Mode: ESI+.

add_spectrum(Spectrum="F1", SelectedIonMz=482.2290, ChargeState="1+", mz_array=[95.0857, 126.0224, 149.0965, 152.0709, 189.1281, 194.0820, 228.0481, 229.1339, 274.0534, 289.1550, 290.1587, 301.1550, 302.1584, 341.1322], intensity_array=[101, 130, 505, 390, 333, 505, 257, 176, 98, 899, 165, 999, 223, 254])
Likely formula C26H31N3O6 ([M+H]+, ion C26H32N3O6+). A better scan would help confirm this. Estimated probability 0.82. Retention time: 4.8 min.
Annotated peaks: m/z 95.0857 C7H11+ | m/z 149.0965 C10H13O+ | m/z 152.0709 C8H10NO2+ | m/z 189.1281 C13H17O+ | m/z 194.0820 C10H12NO3+ | m/z 229.1339 C14H17N2O+ | m/z 289.1550 C16H21N2O3+ | m/z 301.1550 C17H21N2O3+

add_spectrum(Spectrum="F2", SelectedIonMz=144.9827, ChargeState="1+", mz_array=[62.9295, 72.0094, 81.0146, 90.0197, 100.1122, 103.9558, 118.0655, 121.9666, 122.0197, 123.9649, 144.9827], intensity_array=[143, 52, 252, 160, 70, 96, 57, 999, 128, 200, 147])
Reads as inorganic or metal-containing ion. A better scan would help confirm this. Estimated probability 0.78. Retention time: 4.5 min.

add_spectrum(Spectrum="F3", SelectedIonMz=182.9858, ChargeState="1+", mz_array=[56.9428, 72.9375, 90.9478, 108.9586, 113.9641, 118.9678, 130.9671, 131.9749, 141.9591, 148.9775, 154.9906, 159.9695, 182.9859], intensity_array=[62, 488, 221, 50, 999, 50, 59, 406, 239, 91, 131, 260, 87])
Reads as inorganic or metal-containing ion. Estimated probability 0.80. Retention time: 4.8 min.

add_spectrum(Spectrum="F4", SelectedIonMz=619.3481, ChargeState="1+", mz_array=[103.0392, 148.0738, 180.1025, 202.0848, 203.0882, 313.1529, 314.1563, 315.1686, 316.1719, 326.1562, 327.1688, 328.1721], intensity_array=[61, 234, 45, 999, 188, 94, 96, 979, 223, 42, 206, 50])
[M+Na]+ of C33H48N4O6, probably Stercobilinogen, CCC1C(=O)NC(Cc2[nH]c(Cc3[nH]c(CC4NC(=O)C(C)C4CC)c(C)c3CCC(=O)O)c(CCC(=O)O)c2C)C1C. A better scan would help confirm this. Estimated probability 0.70. Retention time: 4.5 min.
Annotated peaks: m/z 103.0392 C4H7O3+ | m/z 148.0738 C7H11NNaO+ | m/z 180.1025 C10H14NO2+ | m/z 202.0848 C10H13NNaO2+ | m/z 313.1529 C16H22N2NaO3+ | m/z 315.1686 C16H24N2NaO3+ | m/z 327.1688 C17H24N2NaO3+
Ranked candidates for C33H48N4O6 [M+Na]+: 70% Stercobilinogen, CCC1C(=O)NC(Cc2[nH]c(Cc3[nH]c(CC4NC(=O)C(C)C4CC)c(C)c3CCC(=O)O)c(CCC(=O)O)c2C)C1C | 30% other

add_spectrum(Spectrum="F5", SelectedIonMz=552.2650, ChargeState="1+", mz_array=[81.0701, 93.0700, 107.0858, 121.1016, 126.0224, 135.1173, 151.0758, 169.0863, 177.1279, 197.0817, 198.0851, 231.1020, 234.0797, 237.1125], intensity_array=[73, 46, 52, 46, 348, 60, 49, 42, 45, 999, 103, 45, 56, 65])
Tentative composition C24H42NO13+. This spectrum alone may not be enough to confirm it. Estimated probability 0.75. Retention time: 4.8 min.
Annotated peaks: m/z 81.0701 C6H9+ | m/z 93.0700 C7H9+ | m/z 107.0858 C8H11+ | m/z 121.1016 C9H13+ | m/z 135.1173 C10H15+ | m/z 151.0758 C9H11O2+ | m/z 169.0863 C9H13O3+ | m/z 177.1279 C12H17O+ | m/z 197.0817 C10H13O4+ | m/z 231.1020 C14H15O3+ | m/z 237.1125 C13H17O4+

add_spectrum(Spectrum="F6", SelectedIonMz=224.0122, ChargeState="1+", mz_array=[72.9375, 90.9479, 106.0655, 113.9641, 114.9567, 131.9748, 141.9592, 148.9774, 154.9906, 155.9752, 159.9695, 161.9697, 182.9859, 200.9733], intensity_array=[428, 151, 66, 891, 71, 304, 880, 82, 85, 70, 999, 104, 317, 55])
Reads as inorganic or metal-containing ion. Estimated probability 0.80. Retention time: 4.8 min.

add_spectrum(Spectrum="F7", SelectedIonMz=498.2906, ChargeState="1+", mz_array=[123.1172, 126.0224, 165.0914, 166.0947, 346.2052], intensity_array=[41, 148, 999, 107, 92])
Likely formula C26H43NO6S ([M+H]+, ion C26H44NO6S+). Class: Prenol lipids. Estimated probability 0.84. Retention time: 4.7 min.
Annotated peaks: m/z 123.1172 C9H15+ | m/z 126.0224 C2H8NO3S+ | m/z 165.0914 C10H13O2+ | m/z 346.2052 C17H32NO4S+
Ranked candidates for C26H43NO6S [M+H]+: 16% Cc1c(C)c2c(c(C)c1O)CCC(C)(CCCC(C)CCCC(C)C(=O)NCCS(=O)(=O)O)O2 (in silico) | 84% other

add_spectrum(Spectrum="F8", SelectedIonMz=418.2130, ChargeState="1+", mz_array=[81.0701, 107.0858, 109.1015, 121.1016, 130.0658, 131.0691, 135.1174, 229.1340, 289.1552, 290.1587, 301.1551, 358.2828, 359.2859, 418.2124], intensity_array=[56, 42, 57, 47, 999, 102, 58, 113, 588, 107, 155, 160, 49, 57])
Likely formula C25H27N3O3 ([M+H]+, ion C25H28N3O3+). Estimated probability 0.85. Retention time: 4.5 min.
Annotated peaks: m/z 81.0701 C6H9+ | m/z 107.0858 C8H11+ | m/z 109.1015 C8H13+ | m/z 121.1016 C9H13+ | m/z 130.0658 C9H8N+ | m/z 135.1174 C10H15+ | m/z 229.1340 C14H17N2O+ | m/z 289.1552 C16H21N2O3+ | m/z 301.1551 C17H21N2O3+ | m/z 418.2124 precursor

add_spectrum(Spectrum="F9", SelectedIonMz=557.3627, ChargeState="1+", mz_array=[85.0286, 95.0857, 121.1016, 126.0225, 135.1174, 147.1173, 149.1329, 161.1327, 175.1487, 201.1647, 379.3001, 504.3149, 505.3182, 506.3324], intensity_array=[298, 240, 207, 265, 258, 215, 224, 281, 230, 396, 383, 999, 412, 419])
Likely formula C29H49NO6S ([M+NH4]+, ion C29H53N2O6S+). Class: Steroids and steroid derivatives. Estimated probability 0.81. Retention time: 4.5 min.
Annotated peaks: m/z 85.0286 C4H5O2+ | m/z 95.0857 C7H11+ | m/z 121.1016 C9H13+ | m/z 126.0225 C2H8NO3S+ | m/z 135.1174 C10H15+ | m/z 147.1173 C11H15+ | m/z 149.1329 C11H17+ | m/z 161.1327 C12H17+ | m/z 175.1487 C13H19+ | m/z 201.1647 C15H21+ | m/z 504.3149 C29H46NO4S+

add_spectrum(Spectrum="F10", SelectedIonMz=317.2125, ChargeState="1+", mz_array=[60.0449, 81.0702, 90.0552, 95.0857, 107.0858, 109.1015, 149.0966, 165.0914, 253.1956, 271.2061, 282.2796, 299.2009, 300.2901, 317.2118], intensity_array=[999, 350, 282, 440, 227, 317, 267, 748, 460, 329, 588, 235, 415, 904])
Likely formula C20H28O3 ([M+H]+, ion C20H29O3+). Estimated probability 0.79. Retention time: 4.8 min.
Annotated peaks: m/z 81.0702 C6H9+ | m/z 95.0857 C7H11+ | m/z 107.0858 C8H11+ | m/z 109.1015 C8H13+ | m/z 149.0966 C10H13O+ | m/z 165.0914 C10H13O2+ | m/z 253.1956 C19H25+ | m/z 271.2061 C19H27O+ | m/z 299.2009 C20H27O2+ | m/z 317.2118 precursor
Ranked candidates for C20H28O3 [M+H]+: 19% CC(C)(O)c1ccc2c(c1)CCC1C(C)(C(=O)O)CCCC21C | 13% CC(C)c1ccc2c(c1)C(O)CC1C(C)(C(=O)O)CCCC21C | 8% hydroxyretinoate, CC(C=CC1=C(C)C(O)CCC1(C)C)=CC=CC(C)=CC(=O)O | 8% 12-hydroxy-kaura-9(11),16-dien-18-oic acid, C=C1CC23CCC4C(C)(C(=O)O)CCCC4(C)C2=CC(O)C1C3 | 4% CC1(C(=O)O)CCCC2(C)C3=CCC4CC3(C=C4CO)CCC12 | 48% other

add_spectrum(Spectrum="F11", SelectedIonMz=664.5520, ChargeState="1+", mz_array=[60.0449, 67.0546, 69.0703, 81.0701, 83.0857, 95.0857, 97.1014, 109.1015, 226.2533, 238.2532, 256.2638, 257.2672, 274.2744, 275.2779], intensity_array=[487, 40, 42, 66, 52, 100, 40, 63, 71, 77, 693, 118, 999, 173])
Tentative composition C40H74NO6+. Estimated probability 0.50. Retention time: 4.7 min.
Annotated peaks: m/z 60.0449 C2H6NO+ | m/z 67.0546 C5H7+ | m/z 69.0703 C5H9+ | m/z 81.0701 C6H9+ | m/z 83.0857 C6H11+ | m/z 95.0857 C7H11+ | m/z 97.1014 C7H13+ | m/z 109.1015 C8H13+ | m/z 226.2533 C15H32N+ | m/z 238.2532 C16H32N+ | m/z 256.2638 C16H34NO+ | m/z 274.2744 C16H36NO2+

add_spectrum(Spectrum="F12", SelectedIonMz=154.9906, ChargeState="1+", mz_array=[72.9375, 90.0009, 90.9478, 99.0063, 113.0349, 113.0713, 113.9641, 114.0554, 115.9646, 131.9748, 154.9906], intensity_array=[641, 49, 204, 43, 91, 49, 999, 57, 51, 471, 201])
Reads as inorganic or metal-containing ion. Estimated probability 0.80. Retention time: 4.8 min.

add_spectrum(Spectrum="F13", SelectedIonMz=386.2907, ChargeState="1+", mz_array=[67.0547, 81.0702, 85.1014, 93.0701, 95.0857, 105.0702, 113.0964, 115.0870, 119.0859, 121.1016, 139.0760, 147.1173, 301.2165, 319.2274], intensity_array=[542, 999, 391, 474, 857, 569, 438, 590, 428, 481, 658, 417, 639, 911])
Tentative composition C21H40NO5+. Estimated probability 0.71. Retention time: 4.7 min.
Annotated peaks: m/z 67.0547 C5H7+ | m/z 81.0702 C6H9+ | m/z 85.1014 C6H13+ | m/z 93.0701 C7H9+ | m/z 95.0857 C7H11+ | m/z 105.0702 C8H9+ | m/z 113.0964 C7H13O+ | m/z 119.0859 C9H11+ | m/z 121.1016 C9H13+ | m/z 139.0760 C8H11O2+ | m/z 147.1173 C11H15+ | m/z 301.2165 C20H29O2+ | m/z 319.2274 C20H31O3+

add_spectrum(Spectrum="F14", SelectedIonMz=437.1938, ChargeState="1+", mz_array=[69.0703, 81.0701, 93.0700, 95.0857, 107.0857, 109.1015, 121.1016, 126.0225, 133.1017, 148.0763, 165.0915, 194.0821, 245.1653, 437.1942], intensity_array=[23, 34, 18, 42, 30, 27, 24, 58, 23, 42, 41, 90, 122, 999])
Tentative composition C24H30NaO6+. A better scan would help confirm this. Estimated probability 0.72. Retention time: 4.8 min.
Annotated peaks: m/z 69.0703 C5H9+ | m/z 81.0701 C6H9+ | m/z 93.0700 C7H9+ | m/z 95.0857 C7H11+ | m/z 107.0857 C8H11+ | m/z 109.1015 C8H13+ | m/z 121.1016 C9H13+ | m/z 133.1017 C10H13+ | m/z 165.0915 C10H13O2+ | m/z 437.1942 precursor

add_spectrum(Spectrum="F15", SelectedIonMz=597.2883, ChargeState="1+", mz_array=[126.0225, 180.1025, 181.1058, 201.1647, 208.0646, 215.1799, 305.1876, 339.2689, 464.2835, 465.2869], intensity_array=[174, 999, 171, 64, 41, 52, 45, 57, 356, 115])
[M+NH4]+ of C26H45NO9S2; probably Taurochenodeoxycholic acid 3-sulfate, CC(CCC(=O)NCCS(=O)(=O)O)C1CCC2C3C(O)CC4CC(OS(=O)(=O)O)CCC4(C)C3CCC12C or a near isomer. Class: Steroids and steroid derivatives. Estimated probability 0.80. Retention time: 4.5 min.
Annotated peaks: m/z 126.0225 C2H8NO3S+ | m/z 180.1025 C10H14NO2+ | m/z 201.1647 C15H21+ | m/z 208.0646 C7H14NO4S+ | m/z 215.1799 C16H23+ | m/z 305.1876 C17H25N2O3+ | m/z 339.2689 C24H35O+
Ranked candidates for C26H45NO9S2 [M+NH4]+: 44% Taurochenodeoxycholic acid 3-sulfate, CC(CCC(=O)NCCS(=O)(=O)O)C1CCC2C3C(O)CC4CC(OS(=O)(=O)O)CCC4(C)C3CCC12C | 8% Taurochenodeoxycholic acid 7-sulfate, CC(CCC(=O)NCCS(=O)(=O)O)C1CCC2C3C(OS(=O)(=O)O)CC4CC(O)CCC4(C)C3CCC12C | 7% taurodeoxycholic acid 3-sulfate, CC(CCC(=O)NCCS(=O)(=O)O)C1CCC2C3CCC4CC(OS(=O)(=O)O)CCC4(C)C3CC(O)C12C | 41% other

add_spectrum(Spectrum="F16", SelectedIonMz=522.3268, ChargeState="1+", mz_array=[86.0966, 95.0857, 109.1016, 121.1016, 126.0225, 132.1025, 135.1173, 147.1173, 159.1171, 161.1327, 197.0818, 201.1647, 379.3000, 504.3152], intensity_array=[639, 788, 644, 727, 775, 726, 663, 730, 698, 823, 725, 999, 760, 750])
Ranked ion formulas (unconfirmed): C29H48NO5S+ (score 0.41, explains 100%). Small ions: 161.1327 C12H17+, 159.1171 C12H15+, 147.1173 C11H15+, 135.1173 C10H15+, 132.1025 C6H14NO2+, 121.1016 C9H13+, 109.1016 C8H13+, 95.0857 C7H11+, 86.0966 C5H12N+. Retention time: 4.5 min.

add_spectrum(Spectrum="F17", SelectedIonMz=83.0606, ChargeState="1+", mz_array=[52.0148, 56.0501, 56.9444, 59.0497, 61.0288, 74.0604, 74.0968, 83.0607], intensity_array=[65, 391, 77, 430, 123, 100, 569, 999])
The ion is C4H7N2+. Retention time: 4.6 min.

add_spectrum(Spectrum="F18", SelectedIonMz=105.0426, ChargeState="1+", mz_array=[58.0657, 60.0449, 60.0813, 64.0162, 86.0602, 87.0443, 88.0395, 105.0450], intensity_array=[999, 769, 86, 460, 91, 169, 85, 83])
The ion is C4H6N2Na+. Another ion of the same compound would help confirm this. Much of the strong signal is not assigned to this ion. Retention time: 4.7 min.

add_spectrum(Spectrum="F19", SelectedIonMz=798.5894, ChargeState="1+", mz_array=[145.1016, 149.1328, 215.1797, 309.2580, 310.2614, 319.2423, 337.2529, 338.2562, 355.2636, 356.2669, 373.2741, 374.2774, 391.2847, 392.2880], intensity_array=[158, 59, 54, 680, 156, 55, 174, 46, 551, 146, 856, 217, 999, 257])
[2M+NH4]+ of C24H38O4; probably 12-Ketolithocholic acid, CC(CCC(=O)O)C1CCC2C3CCC4CC(O)CCC4(C)C3CC(=O)C12C or a near isomer. Class: Steroids and steroid derivatives. Another ion of the same compound would help confirm this. Estimated probability 0.78. Retention time: 4.7 min.
Annotated peaks: m/z 145.1016 C11H13+ | m/z 149.1328 C11H17+ | m/z 215.1797 C16H23+ | m/z 309.2580 C23H33+ | m/z 319.2423 C24H31+ | m/z 337.2529 C24H33O+ | m/z 355.2636 C24H35O2+ | m/z 373.2741 C24H37O3+ | m/z 391.2847 C24H39O4+

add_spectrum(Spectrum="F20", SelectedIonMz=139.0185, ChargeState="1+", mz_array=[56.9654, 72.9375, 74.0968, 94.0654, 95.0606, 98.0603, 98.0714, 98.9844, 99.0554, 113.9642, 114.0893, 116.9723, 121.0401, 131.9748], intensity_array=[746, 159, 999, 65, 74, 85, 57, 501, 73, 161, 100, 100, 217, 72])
Reads as inorganic or metal-containing ion. A better scan would help confirm this. Estimated probability 0.78. Retention time: 4.5 min.

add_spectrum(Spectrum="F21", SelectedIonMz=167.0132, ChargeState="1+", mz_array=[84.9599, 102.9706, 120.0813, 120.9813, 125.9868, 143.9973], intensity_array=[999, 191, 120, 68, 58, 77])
Probably not a sample metabolite as such: calcium adduct ion, CaC5H7N2O2+. Estimated probability 0.86. Retention time: 4.4 min.

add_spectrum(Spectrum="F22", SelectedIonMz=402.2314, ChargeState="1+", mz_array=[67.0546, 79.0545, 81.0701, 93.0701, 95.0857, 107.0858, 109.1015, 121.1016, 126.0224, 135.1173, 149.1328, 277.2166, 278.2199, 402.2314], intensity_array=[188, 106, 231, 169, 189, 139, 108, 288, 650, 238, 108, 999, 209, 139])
A weak lead: FA 18:3;O amide of taurine, C20H35NO5S, [M+H]+. Estimated probability 0.62. Retention time: 4.5 min.
Annotated peaks: m/z 67.0546 C5H7+ | m/z 79.0545 C6H7+ | m/z 81.0701 C6H9+ | m/z 93.0701 C7H9+ | m/z 95.0857 C7H11+ | m/z 107.0858 C8H11+ | m/z 109.1015 C8H13+ | m/z 121.1016 C9H13+ | m/z 126.0224 C2H8NO3S+ | m/z 135.1173 C10H15+ | m/z 149.1328 C11H17+ | m/z 277.2166 C18H29O2+ | m/z 402.2314 precursor

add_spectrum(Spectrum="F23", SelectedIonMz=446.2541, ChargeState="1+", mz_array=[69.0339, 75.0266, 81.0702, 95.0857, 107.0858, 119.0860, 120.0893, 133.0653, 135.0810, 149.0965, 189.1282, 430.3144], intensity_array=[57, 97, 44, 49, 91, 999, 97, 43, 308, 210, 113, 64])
Likely formula C25H32O6 ([M+NH4]+, ion C25H36NO6+). A better scan would help confirm this. Estimated probability 0.82. Retention time: 4.8 min.
Annotated peaks: m/z 69.0339 C4H5O+ | m/z 81.0702 C6H9+ | m/z 95.0857 C7H11+ | m/z 107.0858 C8H11+ | m/z 119.0860 C9H11+ | m/z 133.0653 C9H9O+ | m/z 135.0810 C9H11O+ | m/z 149.0965 C10H13O+ | m/z 189.1282 C13H17O+
Ranked candidates for C25H32O6 [M+NH4]+: 12% Cc1ccc(C2OC(C(O)CO)C3OC(c4ccc(C)c(C)c4)OC(C)C3O2)cc1C | 8% Cc1ccc(C2OC3COC(c4ccc(C(C)C)cc4)OC3C(C(O)CO)O2)cc1C | 5% Cc1ccc(C2OCC3OC(c4ccc(C(C)C)cc4)OC(C(O)CO)C3O2)cc1C | 75% other

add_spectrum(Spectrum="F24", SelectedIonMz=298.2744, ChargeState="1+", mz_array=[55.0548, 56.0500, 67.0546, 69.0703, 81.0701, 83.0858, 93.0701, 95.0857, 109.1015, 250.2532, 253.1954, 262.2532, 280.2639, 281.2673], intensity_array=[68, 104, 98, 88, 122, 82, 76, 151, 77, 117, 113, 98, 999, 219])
A weak lead: SPB 18:2;O2, C18H35NO2, [M+H]+. A better scan would help confirm this. Estimated probability 0.56. Retention time: 4.8 min.
Annotated peaks: m/z 55.0548 C4H7+ | m/z 56.0500 C3H6N+ | m/z 67.0546 C5H7+ | m/z 69.0703 C5H9+ | m/z 81.0701 C6H9+ | m/z 83.0858 C6H11+ | m/z 93.0701 C7H9+ | m/z 95.0857 C7H11+ | m/z 109.1015 C8H13+ | m/z 250.2532 C17H32N+ | m/z 262.2532 C18H32N+ | m/z 280.2639 C18H34NO+

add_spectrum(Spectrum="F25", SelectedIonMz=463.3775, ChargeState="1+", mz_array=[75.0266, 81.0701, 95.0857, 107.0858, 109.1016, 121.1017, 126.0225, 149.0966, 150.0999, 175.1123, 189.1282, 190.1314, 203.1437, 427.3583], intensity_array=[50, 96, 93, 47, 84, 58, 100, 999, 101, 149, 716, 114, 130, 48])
Likely formula C29H50O4 ([M+H]+, ion C29H51O4+). Class: Prenol lipids. Estimated probability 0.87. Retention time: 4.8 min.
Annotated peaks: m/z 81.0701 C6H9+ | m/z 95.0857 C7H11+ | m/z 107.0858 C8H11+ | m/z 109.1016 C8H13+ | m/z 121.1017 C9H13+ | m/z 149.0966 C10H13O+ | m/z 175.1123 C12H15O+ | m/z 189.1282 C13H17O+ | m/z 203.1437 C14H19O+ | m/z 427.3583 C29H47O2+

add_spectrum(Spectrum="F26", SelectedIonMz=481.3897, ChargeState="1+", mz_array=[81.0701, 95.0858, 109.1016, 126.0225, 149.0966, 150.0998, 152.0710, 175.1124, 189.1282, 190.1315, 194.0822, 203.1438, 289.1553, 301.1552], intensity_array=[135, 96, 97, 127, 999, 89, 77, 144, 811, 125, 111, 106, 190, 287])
Tentative composition C29H53O5+. Another ion of the same compound would help confirm this. Estimated probability 0.83. Retention time: 4.8 min.
Annotated peaks: m/z 81.0701 C6H9+ | m/z 95.0858 C7H11+ | m/z 109.1016 C8H13+ | m/z 149.0966 C10H13O+ | m/z 175.1124 C12H15O+ | m/z 189.1282 C13H17O+ | m/z 203.1438 C14H19O+

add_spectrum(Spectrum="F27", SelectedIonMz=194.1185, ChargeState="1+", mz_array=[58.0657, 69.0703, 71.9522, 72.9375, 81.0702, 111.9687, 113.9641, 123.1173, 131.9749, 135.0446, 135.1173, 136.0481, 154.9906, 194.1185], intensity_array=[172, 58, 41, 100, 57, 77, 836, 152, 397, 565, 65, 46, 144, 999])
Tentative composition C11H16NO2+. Retention time: 4.5 min.

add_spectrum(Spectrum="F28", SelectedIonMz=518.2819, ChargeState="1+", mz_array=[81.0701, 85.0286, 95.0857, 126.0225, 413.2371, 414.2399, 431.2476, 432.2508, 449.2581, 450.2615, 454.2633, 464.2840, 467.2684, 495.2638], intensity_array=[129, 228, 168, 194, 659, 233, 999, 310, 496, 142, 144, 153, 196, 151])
Small ions: 95.0857 C7H11+, 85.0286 C4H5O2+, 81.0701 C6H9+. Retention time: 4.6 min.

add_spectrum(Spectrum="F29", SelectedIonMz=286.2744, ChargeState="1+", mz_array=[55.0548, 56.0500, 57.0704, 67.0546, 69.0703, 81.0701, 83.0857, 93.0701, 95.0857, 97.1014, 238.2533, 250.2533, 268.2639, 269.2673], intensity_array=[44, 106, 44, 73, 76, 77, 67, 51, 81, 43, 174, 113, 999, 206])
Likely formula C17H35NO2 ([M+H]+, ion C17H36NO2+). Class: Organooxygen compounds. Estimated probability 0.96. Retention time: 4.8 min.
Annotated peaks: m/z 55.0548 C4H7+ | m/z 56.0500 C3H6N+ | m/z 57.0704 C4H9+ | m/z 67.0546 C5H7+ | m/z 69.0703 C5H9+ | m/z 81.0701 C6H9+ | m/z 83.0857 C6H11+ | m/z 93.0701 C7H9+ | m/z 95.0857 C7H11+ | m/z 97.1014 C7H13+ | m/z 238.2533 C16H32N+ | m/z 250.2533 C17H32N+ | m/z 268.2639 C17H34NO+

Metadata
Organism or sample type: Mus musculus
Instrument: Q-Exactive
Material: feces
Genotype: Apoe knockout
Title: ApoEKO IHC mousegut
Accession: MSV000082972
